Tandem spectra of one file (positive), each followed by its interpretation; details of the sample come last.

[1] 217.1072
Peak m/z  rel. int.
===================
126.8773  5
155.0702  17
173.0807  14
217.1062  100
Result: Best ion formula, uncertain: C10H17O5+. This scan alone may not settle the call. (p = 0.82). It comes off at 25.9 min. CE 21.
Chance of each structure for C10H16O5 [M+H]+: CC1OC2OC(C)C3OC(C)OC3C2O1, p=0.19; other, p=0.81

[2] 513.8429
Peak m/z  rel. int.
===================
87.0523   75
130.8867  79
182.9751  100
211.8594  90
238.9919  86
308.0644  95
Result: Reads as inorganic or metal-containing ion. This scan alone may not settle the call. (p = 0.78). It comes off at 25.9 min. CE 21.

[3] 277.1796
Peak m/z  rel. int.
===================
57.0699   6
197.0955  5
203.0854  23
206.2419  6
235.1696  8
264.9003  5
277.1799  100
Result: Best ion formula, uncertain: C17H25O3+. This scan alone may not settle the call. It comes off at 25.9 min. CE 21.

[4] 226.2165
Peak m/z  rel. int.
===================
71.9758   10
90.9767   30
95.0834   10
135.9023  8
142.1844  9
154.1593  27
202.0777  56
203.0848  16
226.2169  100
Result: Best ion formula, uncertain: C14H28NO+. This scan alone may not settle the call. The spectrum may be mixed. It comes off at 25.9 min. CE 21.

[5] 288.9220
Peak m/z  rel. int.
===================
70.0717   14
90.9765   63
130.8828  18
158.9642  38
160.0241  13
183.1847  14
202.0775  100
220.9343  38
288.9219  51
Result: Reads as inorganic or metal-containing ion. (p = 0.80). It comes off at 25.9 min. CE 21.

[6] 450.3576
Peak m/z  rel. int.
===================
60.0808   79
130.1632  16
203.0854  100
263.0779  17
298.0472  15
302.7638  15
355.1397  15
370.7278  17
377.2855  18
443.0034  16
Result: Best ion formula, uncertain: C27H48NO4+. It comes off at 25.9 min. CE 21.

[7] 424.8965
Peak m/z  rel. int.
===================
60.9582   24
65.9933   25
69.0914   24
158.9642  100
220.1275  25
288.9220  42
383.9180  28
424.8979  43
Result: Reads as inorganic or metal-containing ion. (p = 0.65). It comes off at 25.9 min. CE 21.

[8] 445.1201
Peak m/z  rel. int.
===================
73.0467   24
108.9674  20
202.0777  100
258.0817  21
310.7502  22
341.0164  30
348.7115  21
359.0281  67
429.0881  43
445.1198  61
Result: Reads as siloxane background ion. This scan alone may not settle the call. (p = 0.93). It comes off at 25.9 min. CE 21.

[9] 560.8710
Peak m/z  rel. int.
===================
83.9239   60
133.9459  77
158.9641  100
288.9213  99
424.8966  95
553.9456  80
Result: Reads as inorganic or metal-containing ion. (p = 0.65). It comes off at 25.9 min. CE 21.

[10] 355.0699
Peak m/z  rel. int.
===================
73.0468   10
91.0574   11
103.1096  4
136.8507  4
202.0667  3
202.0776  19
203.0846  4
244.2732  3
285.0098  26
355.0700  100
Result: Reads as siloxane background ion. (p = 0.95). It comes off at 25.9 min. CE 21.

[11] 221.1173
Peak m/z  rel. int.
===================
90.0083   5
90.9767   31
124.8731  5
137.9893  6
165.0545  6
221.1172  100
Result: Best ion formula, uncertain: C13H17O3+. Possibly formed in the source. It comes off at 25.9 min. CE 21.

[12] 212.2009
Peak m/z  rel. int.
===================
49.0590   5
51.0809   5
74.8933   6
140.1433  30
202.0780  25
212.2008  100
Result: Best ion formula, uncertain: C13H26NO+. It comes off at 25.9 min. CE 21.

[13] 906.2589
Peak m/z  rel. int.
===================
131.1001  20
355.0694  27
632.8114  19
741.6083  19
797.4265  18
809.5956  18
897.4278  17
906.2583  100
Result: Reads as siloxane background ion. This scan alone may not settle the call. (p = 0.93). It comes off at 25.9 min. CE 21.

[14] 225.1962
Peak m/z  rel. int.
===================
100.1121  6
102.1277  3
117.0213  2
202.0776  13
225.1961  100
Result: The ion is C13H25N2O+. This scan alone may not settle the call. It comes off at 25.9 min. CE 21.

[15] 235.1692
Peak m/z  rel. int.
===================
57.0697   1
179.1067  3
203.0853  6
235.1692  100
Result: Best ion formula, uncertain: C15H23O2+. It comes off at 25.9 min. CE 21.

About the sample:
Organism or sample type: Homo sapiens; human cytomegalovirus
MS platform: Thermo Orbitrap Exploris 240
Study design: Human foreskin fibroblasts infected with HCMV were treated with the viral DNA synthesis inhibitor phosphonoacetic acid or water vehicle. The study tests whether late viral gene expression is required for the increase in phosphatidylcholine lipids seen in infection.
This injection: dose: 100 ug/mL; strain: primary human foreskin fibroblasts (HFF); material: cultured primary fibroblast cells; time: 72 hours post infection; method: positive mode, reversed phase C18; treatment: HCMV infection with phosphonoacetic acid
Dataset: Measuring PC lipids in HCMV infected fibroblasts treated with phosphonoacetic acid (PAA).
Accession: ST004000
